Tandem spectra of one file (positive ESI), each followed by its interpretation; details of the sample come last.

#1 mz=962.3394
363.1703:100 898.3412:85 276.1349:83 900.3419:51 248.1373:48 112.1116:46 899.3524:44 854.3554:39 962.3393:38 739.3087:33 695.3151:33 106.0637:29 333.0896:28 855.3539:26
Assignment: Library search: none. No formula scored well. By mass alone: 112.1116 C7H14N+. Retention 4.0 min.

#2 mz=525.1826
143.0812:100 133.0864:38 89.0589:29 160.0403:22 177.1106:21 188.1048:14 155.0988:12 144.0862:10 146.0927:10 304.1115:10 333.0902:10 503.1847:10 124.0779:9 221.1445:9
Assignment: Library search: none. No formula scored well. By mass alone: 143.0812 C6H11N2O2+, 133.0864 C6H13O3+, 89.0589 C4H9O2+. Commonly read as 133.0864 (polyethylene glycol unit), 89.0589 (polyethylene glycol unit), though other structures fit. Retention 4.0 min.

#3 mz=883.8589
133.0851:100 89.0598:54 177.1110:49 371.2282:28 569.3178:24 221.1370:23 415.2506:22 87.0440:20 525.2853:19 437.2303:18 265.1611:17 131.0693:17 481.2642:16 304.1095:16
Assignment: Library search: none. No formula scored well. By mass alone: 89.0598 C4H9O2+, 87.0440 C4H7O2+. Commonly read as 89.0598 (polyethylene glycol unit), though other structures fit. Retention 4.0 min.

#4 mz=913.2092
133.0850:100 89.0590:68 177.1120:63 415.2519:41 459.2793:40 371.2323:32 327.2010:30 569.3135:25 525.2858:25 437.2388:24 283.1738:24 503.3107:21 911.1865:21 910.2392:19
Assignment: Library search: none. No formula scored well. By mass alone: 89.0590 C4H9O2+. Commonly read as 89.0590 (polyethylene glycol unit), though other structures fit. Retention 4.0 min.

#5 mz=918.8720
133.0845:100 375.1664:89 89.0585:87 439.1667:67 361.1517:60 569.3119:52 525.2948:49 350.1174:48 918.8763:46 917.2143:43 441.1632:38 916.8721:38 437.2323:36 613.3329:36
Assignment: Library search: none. No formula scored well. By mass alone: 89.0585 C4H9O2+. Commonly read as 89.0585 (polyethylene glycol unit), though other structures fit. Retention 4.0 min.

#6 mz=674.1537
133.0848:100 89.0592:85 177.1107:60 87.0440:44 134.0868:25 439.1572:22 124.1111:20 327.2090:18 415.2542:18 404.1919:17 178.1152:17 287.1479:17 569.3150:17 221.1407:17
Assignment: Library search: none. Tentative formulas, best first: C27H32NO19+, score 0.10. By mass alone: 124.1111 C8H14N+, 89.0592 C4H9O2+, 87.0440 C4H7O2+. Commonly read as 89.0592 (polyethylene glycol unit), though other structures fit. Retention 4.0 min.

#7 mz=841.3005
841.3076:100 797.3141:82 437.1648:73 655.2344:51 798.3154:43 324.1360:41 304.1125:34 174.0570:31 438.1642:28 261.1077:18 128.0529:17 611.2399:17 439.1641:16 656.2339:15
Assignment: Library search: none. No formula scored well. Retention 4.1 min.

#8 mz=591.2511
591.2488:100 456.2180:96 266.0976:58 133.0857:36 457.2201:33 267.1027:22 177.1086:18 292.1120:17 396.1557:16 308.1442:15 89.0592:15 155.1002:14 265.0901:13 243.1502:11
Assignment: Likely formula C33H35FN2O7 ([M+H]+, ion C33H36FN2O7+). Confidence 0.79. Retention 4.1 min.
Peak formulas, by exact mass: m/z 265.0901 C17H12FNO+•; m/z 591.2488 C33H36FN2O7+ (precursor)
Structure candidates for C33H35FN2O7 [M+H]+, most likely first: CC(C)c1c(C(=O)Nc2ccc(O)cc2)c(-c2ccccc2O)c(-c2ccc(F)cc2)n1CCC(O)CC(O)CC(=O)O (in silico) 0.03; CC(C)c1c(C(=O)Nc2ccc(O)cc2)c(-c2ccccc2)c(-c2ccc(F)c(O)c2)n1CCC(O)CC(O)CC(=O)O (in silico) 0.03; CC(C)c1c(C(=O)Nc2ccccc2O)c(-c2ccccc2O)c(-c2ccc(F)cc2)n1CCC(O)CC(O)CC(=O)O (in silico) 0.03; CC(C)c1c(C(=O)Nc2ccccc2O)c(-c2cccc(O)c2)c(-c2ccc(F)cc2)n1CCC(O)CC(O)CC(=O)O (in silico) 0.03; none of these 0.88

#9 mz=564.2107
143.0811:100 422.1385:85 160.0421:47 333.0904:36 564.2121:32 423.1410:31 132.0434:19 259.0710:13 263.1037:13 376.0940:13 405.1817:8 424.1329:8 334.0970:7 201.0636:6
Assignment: Likely formula C25H33N5O8S ([M+H]+, ion C25H34N5O8S+). Confidence 0.87. Retention 4.1 min.
Peak formulas, by exact mass: m/z 132.0434 C8H6NO+; m/z 143.0811 C6H11N2O2+; m/z 160.0421 C6H10NO2S+; m/z 333.0904 C16H17N2O4S+; m/z 376.0940 C17H18N3O5S+; m/z 424.1329 C22H22N3O4S+; m/z 564.2121 C25H34N5O8S+ (precursor)
Structure candidates for C25H33N5O8S [M+H]+, most likely first: CCOC(=O)C(NC(=O)C(NC(=O)N1CCN(CC)C(=O)C1=O)c1ccccc1)C1NC(C(=O)O)C(C)(C)S1 (in silico) 0.22; none of these 0.78

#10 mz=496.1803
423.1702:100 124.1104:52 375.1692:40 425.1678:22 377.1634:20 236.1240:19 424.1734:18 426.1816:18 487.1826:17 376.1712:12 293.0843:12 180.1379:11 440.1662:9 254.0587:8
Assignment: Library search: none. No formula scored well. Retention 4.1 min.

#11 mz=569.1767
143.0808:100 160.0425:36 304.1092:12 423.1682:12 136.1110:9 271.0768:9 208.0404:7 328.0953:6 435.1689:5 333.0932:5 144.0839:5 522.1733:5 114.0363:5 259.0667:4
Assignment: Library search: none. No formula scored well. By mass alone: 143.0808 C6H11N2O2+, 136.1110 C9H14N+. Retention 4.2 min.

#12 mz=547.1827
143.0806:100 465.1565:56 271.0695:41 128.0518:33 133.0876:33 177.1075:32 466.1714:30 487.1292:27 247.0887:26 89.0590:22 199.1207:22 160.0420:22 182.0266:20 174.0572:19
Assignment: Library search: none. No formula scored well. By mass alone: 143.0806 C6H11N2O2+, 89.0590 C4H9O2+. Commonly read as 89.0590 (polyethylene glycol unit), though other structures fit. Retention 4.2 min.

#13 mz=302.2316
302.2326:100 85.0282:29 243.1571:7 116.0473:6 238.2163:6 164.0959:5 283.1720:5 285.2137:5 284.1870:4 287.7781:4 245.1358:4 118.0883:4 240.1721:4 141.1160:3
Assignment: Tentative composition C16H32NO4+. Confidence 0.58. Retention 4.2 min.
Peak formulas, by exact mass: m/z 85.0282 C4H5O2+; m/z 238.2163 C15H28NO+ (loss of CH2O2 + H2O); m/z 243.1571 C13H23O4+ (loss of C3H9N); m/z 302.2326 C16H32NO4+ (precursor)

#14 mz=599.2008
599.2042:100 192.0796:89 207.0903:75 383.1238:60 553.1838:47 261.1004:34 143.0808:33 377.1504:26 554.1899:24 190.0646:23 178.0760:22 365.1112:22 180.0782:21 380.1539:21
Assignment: Likely formula C28H31ClN6O7 ([M+H]+, ion C28H32ClN6O7+). Likely class: Benzene and substituted derivatives. Confidence 0.89. Retention 4.2 min.
Peak formulas, by exact mass: m/z 143.0808 C6H11N2O2+; m/z 180.0782 C7H15ClNO2+; m/z 190.0646 C14H8N+; m/z 192.0796 C14H10N+; m/z 599.2042 C28H32ClN6O7+ (precursor)
Structure candidates for C28H31ClN6O7 [M+H]+, most likely first: losartan n2-glucuronide, CCCCc1nc(Cl)c(CO)n1Cc1ccc(-c2ccccc2-c2nnn(C3OC(C(=O)O)C(O)C(O)C3O)n2)cc1 0.41; CCCCc1nc(Cl)c(CO)n1Cc1ccc(-c2ccccc2-c2nnnn2C2OC(C(=O)O)C(O)C(O)C2O)cc1 0.27; CCCCc1nc(Cl)c(COC2OC(C(=O)O)C(O)C(O)C2O)n1Cc1ccc(-c2ccccc2-c2nn[nH]n2)cc1 0.03; none of these 0.29

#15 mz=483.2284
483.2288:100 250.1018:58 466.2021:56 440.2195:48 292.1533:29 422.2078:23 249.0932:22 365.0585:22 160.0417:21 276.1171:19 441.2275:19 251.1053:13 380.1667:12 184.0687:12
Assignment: Tentatively CC(C)c1c(C(N)=O)c(-c2ccccc2)c(-c2ccc(F)cc2)n1CCC(O)CC(O)CC(=O)O (C27H31FN2O5, [M+H]+). Likely class: Pyrroles. This scan alone may not settle the call. Confidence 0.59. Retention 4.2 min.
Peak formulas, by exact mass: m/z 184.0687 C13H9F+•; m/z 249.0932 C14H14FO3+; m/z 250.1018 C17H13FN+; m/z 276.1171 C19H15FN+; m/z 380.1667 C23H23FNO3+; m/z 422.2078 C26H30O5+•; m/z 440.2195 C26H31FNO4+ (loss of HNCO); m/z 441.2275 C26H32FNO4+•; m/z 466.2021 C27H29FNO5+ (loss of NH3); m/z 483.2288 C27H32FN2O5+ (precursor)
Structure candidates, most likely first: CC(C)c1c(C(N)=O)c(-c2ccccc2)c(-c2ccc(F)cc2)n1CCC(O)CC(O)CC(=O)O as [M+H]+ 0.59; CC(C)n1c(CCC(O)CC(O)CC(=O)O)c(-c2ccc(F)cc2)c(-c2ccccc2)c1C(N)=O as [M+H]+ 0.03; CC(C)c1c(C(=O)O)c(-c2ccccc2)c(-c2ccc(F)cc2)n1CCC1CC(O)CC(=O)O1 as [M+NH4]+ 0.03; none of these 0.35

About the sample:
Source: Homo sapiens
Mass spectrometer: maXis
Study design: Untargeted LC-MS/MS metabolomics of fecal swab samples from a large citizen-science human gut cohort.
Clinical group: unhealthy (not otherwise specified)
Material: feces
Extract: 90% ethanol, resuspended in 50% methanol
Study: AmericanGut3K dataset
Repository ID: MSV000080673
